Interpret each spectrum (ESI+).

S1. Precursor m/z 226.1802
81.0701 (24, C6H9+), 83.0857 (22, C6H11+), 84.9599 (59), 95.0857 (19, C7H11+), 97.1011 (12, C7H13+), 107.0855 (12, C8H11+), 121.1011 (19, C9H13+), 143.9970 (47), 162.0075 (74), 163.1481 (30, C12H19+ (CH5NO2 lost)), 180.1746 (71, C12H22N+ (CH2O2 lost)), 181.1590 (12, C12H21O+ (CH3NO lost)), 198.1854 (11, C12H24NO+ (CO lost)), 226.1804 (100, C13H24NO2+ precursor)
ID: Best ion formula, uncertain: C13H24NO2+. Estimated probability 0.80. RT 3.7 min.

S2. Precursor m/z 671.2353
188.0338 (7, C10H6NO3+), 206.0444 (5, C10H8NO4+), 294.0992 (5), 299.1024 (4, C16H15N2O4+), 307.0703 (7, C17H11N2O4+), 317.1136 (8, C16H17N2O5+), 339.0979 (100, C18H15N2O5+), 367.0927 (22, C19H15N2O6+), 385.1034 (30, C19H17N2O7+), 639.2095 (19, C34H31N4O9+ (CH4O lost))
ID: Best ion formula, uncertain: C35H35N4O10+. Estimated probability 0.70. RT 3.7 min.

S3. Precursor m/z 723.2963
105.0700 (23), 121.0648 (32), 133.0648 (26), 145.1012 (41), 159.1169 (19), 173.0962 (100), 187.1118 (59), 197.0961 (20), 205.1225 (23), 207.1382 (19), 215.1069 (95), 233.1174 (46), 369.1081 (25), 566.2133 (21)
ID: Fragments with one fitting formula: 159.1169 C12H15+, 145.1012 C11H13+, 121.0648 C8H9O+, 105.0700 C8H9+. RT 3.6 min.

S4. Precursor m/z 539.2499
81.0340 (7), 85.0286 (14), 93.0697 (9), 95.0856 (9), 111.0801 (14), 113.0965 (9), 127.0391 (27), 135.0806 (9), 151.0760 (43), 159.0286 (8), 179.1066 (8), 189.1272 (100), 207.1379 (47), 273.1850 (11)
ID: Formula candidates: C27H39O11+ 0.74. Assuming C27H39O11+: peaks explained: 273.1850 C18H25O2+, 207.1379 C13H19O2+, 189.1272 C13H17O+, 179.1066 C11H15O2+, 159.0286 C6H7O5+, 151.0760 C9H11O2+, 135.0806 C9H11O+, 127.0391 C6H7O3+, 113.0965 C7H13O+, 111.0801 C7H11O+, 95.0856 C7H11+, 93.0697 C7H9+, 85.0286 C4H5O2+, 81.0340 C5H5O+. RT 3.7 min.

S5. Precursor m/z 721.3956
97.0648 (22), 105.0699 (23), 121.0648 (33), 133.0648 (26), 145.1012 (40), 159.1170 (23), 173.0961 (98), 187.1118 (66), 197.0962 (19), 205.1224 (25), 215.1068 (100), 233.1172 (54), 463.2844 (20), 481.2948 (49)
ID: Formula candidates: C42H57O10+ 0.72. Top candidate: [M+H]+ of C42H56O10. Assuming C42H57O10+: fragment formulas: 481.2948 C30H41O5+, 463.2844 C30H39O4+, 233.1172 C14H17O3+, 215.1068 C14H15O2+, 205.1224 C13H17O2+, 197.0962 C14H13O+, 187.1118 C13H15O+, 173.0961 C12H13O+, 159.1170 C12H15+, 145.1012 C11H13+, 133.0648 C9H9O+, 121.0648 C8H9O+, 105.0699 C8H9+, 97.0648 C6H9O+. RT 3.7 min.

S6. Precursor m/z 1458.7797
95.0492 (12, C6H7O+), 97.0649 (11, C6H9O+), 111.0805 (8, C7H11O+), 147.1170 (6, C11H15+), 161.0962 (11, C11H13O+), 175.1121 (6, C12H15O+), 189.1275 (10, C13H17O+), 241.1590 (5, C17H21O+), 325.2156 (5, C22H29O2+), 421.2734 (6, C28H37O3+), 445.2745 (6, C30H37O3+), 463.2845 (38, C30H39O4+), 481.2952 (100, C30H41O5+), 499.3056 (51, C30H43O6+)
ID: [2M+NH4]+ of C38H56O13; a weak lead is Cucurbitacin B 2-O-beta-D-glucoside, CC(=O)OC(C)(C)C=CC(=O)C(C)(O)C1C(O)CC2(C)C3CC=C4C(CC(OC5OC(CO)C(O)C(O)C5O)C(=O)C4(C)C)C3(C)C(=O)CC12C or something close to it. Likely class: Steroids and steroid derivatives. Another ion of the same compound would help confirm this. Estimated probability 0.67. RT 3.7 min.

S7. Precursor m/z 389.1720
122.0965 (100, C8H12N+), 136.0757 (5, C8H10NO+), 150.0914 (24, C9H12NO+), 176.1073 (9, C11H14NO+), 204.0657 (19, C11H10NO3+), 204.1014 (7, C12H14NO2+), 208.0603 (6, C10H10NO4+), 269.1281 (6, C16H17N2O2+), 301.1546 (4, C17H21N2O3+ (C3H4O3 lost)), 329.1498 (5, C18H21N2O4+ (C2H4O2 lost)), 339.1333 (10, C19H19N2O4+ (CH6O2 lost)), 357.1451 (7, C19H21N2O5+ (CH4O lost)), 361.1764 (20, C19H25N2O5+ (CO lost))
ID: Best ion formula, uncertain: C20H25N2O6+. A better scan would help confirm this. Estimated probability 0.58. RT 3.7 min.

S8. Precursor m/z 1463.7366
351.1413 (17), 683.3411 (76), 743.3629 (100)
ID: Best ion formula, uncertain: C76H112NaO26+. Some main peaks are unassigned, so the spectrum may be mixed. RT 3.7 min.

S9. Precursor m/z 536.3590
95.0854 (24, C7H11+), 107.0856 (7, C8H11+), 113.0961 (100, C7H13O+), 123.0804 (14, C8H11O+), 135.0804 (10, C9H11O+), 141.0912 (12, C8H13O2+), 147.1169 (16, C11H15+), 149.0964 (14, C10H13O+), 167.1068 (19, C10H15O2+), 189.1275 (19, C13H17O+), 447.2892 (13, C30H39O3+ (H11NO4 lost)), 465.2993 (34, C30H41O4+ (H9NO3 lost)), 483.3105 (62, C30H43O5+ (2 H2O + NH3 lost)), 501.3220 (45, C30H45O6+ (H2O + NH3 lost))
ID: [M+NH4]+ of C30H46O7; best candidate, uncertain: Cucurbitacin R, CC(C)(O)CCC(=O)C(C)(O)C1C(O)CC2(C)C3CC=C4C(CC(O)C(=O)C4(C)C)C3(C)C(=O)CC12C. Estimated probability 0.55. RT 3.7 min.
Chance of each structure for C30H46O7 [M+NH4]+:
  0.55 Cucurbitacin R, CC(C)(O)CCC(=O)C(C)(O)C1C(O)CC2(C)C3CC=C4C(CC(O)C(=O)C4(C)C)C3(C)C(=O)CC12C
  0.45 other

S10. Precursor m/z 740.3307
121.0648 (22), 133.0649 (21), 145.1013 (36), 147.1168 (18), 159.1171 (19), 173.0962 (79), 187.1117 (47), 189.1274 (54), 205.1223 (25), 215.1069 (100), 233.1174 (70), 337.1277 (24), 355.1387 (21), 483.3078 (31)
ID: Fragments with one fitting formula: 159.1171 C12H15+, 147.1168 C11H15+, 145.1013 C11H13+, 121.0648 C8H9O+. RT 3.6 min.

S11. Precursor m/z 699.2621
148.0368 (8, C6H7NNaO2+), 179.0553 (100, C6H11O6+), 263.0787 (11), 317.0892 (21), 361.0797 (71), 393.1078 (16, C21H17N2O6+), 467.1824 (14), 518.1529 (7, C25H25N3NaO8+), 549.1711 (10), 550.1813 (8), 623.2478 (13), 667.2401 (13, C34H36N4NaO9+ (CH4O lost)), 699.2540 (13)
ID: Best ion formula, uncertain: C35H40N4NaO10+. Another ion of the same compound would help confirm this. Estimated probability 0.90. RT 3.6 min.

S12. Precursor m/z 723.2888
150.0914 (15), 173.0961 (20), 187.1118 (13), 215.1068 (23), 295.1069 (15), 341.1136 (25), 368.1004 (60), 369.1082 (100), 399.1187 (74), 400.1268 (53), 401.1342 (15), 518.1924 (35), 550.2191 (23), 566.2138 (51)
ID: Fragments with one fitting formula: 150.0914 C9H12NO+. RT 3.6 min.

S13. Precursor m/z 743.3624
351.1417 (25, C16H24NaO7+), 683.3407 (100, C36H52NaO11+ (C2H4O2 lost)), 743.3619 (54, C38H56NaO13+ precursor)
ID: Likely Cucurbitacin B 2-O-beta-D-glucoside, CC(=O)OC(C)(C)C=CC(=O)C(C)(O)C1C(O)CC2(C)C3CC=C4C(CC(OC5OC(CO)C(O)C(O)C5O)C(=O)C4(C)C)C3(C)C(=O)CC12C or a close isomer (C38H56O13, [M+Na]+). Likely class: Steroids and steroid derivatives. Estimated probability 0.87. RT 3.7 min.
Chance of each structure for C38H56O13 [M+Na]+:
  0.49 Cucurbitacin B 2-O-beta-D-glucoside, CC(=O)OC(C)(C)C=CC(=O)C(C)(O)C1C(O)CC2(C)C3CC=C4C(CC(OC5OC(CO)C(O)C(O)C5O)C(=O)C4(C)C)C3(C)C(=O)CC12C
  0.05 CC(=O)OC(C)(C)C=CC(=O)C(C)(O)C1C(OC2OC(CO)C(O)C(O)C2O)CC2(C)C3CC=C4C(CC(O)C(=O)C4(C)C)C3(C)C(=O)CC12C
  0.05 CC(=O)OC(C)(C)C=CC(=O)C(C)(O)C1C(O)CC2(C)C3CC=C4C(CC5OC6OC(CO)C(O)C(O)C6OC5(O)C4(C)C)C3(C)C(=O)CC12C
  0.41 other

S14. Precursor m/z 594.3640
97.0650 (7, C6H9O+), 111.0806 (39, C7H11O+), 123.0806 (7, C8H11O+), 135.0804 (6, C9H11O+), 139.0757 (12, C8H11O2+), 165.0911 (9, C10H13O2+), 183.1168 (6, C14H15+), 281.1908 (5, C20H25O+), 323.2009 (8, C22H27O2+), 341.2118 (6, C22H29O3+), 369.2068 (17), 387.2159 (21, C23H31O5+), 481.2950 (27, C30H41O5+), 499.3057 (100, C30H43O6+ (C2H9NO3 lost))
ID: [M+NH4]+ of C32H48O9; a weak lead is CC(=O)OC(C)(C)C=CC(=O)C(C)(O)C1C(O)CC2(C)C3C(O)C=C4C(CC(O)C(O)C4(C)C)C3(C)C(=O)CC12C or something close to it. Estimated probability 0.51. RT 3.7 min.
Chance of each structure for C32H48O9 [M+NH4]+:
  0.34 CC(=O)OC(C)(C)C=CC(=O)C(C)(O)C1C(O)CC2(C)C3C(O)C=C4C(CC(O)C(O)C4(C)C)C3(C)C(=O)CC12C
  0.05 CC(=O)OC1C(C(C)(O)C(=O)C=CC(C)(C)O)C2(C)CC(=O)C3(C)C4CC(O)C(O)C(C)(C)C4=CCC3C2(C)C1O
  0.04 CC(=O)OC(C)(C)C=CC(=O)C(C)(O)C1C(O)CC2(C)C3CC=C(C(C)C)C(CC(=O)CO)C3(CO)C(=O)CC12C
  0.04 CC(=O)OC1C(O)C(C(C)(O)C(=O)C=CC(C)(C)O)C2(C)CC(=O)C3(C)C4CC(O)C(O)C(C)(C)C4=CCC3C12C
  0.53 other

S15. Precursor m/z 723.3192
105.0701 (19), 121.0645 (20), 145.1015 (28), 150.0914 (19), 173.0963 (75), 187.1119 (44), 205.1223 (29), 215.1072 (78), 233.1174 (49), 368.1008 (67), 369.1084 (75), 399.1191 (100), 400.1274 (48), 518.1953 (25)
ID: Fragments with one fitting formula: 150.0914 C9H12NO+, 145.1015 C11H13+, 105.0701 C8H9+. RT 3.7 min.

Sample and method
Source: Cucumis melo
MS platform: Q Exactive
Material: leaf 6
Treatment: uninoculated control
Title: bacterized plants
Keywords: Bacterized plants
Repository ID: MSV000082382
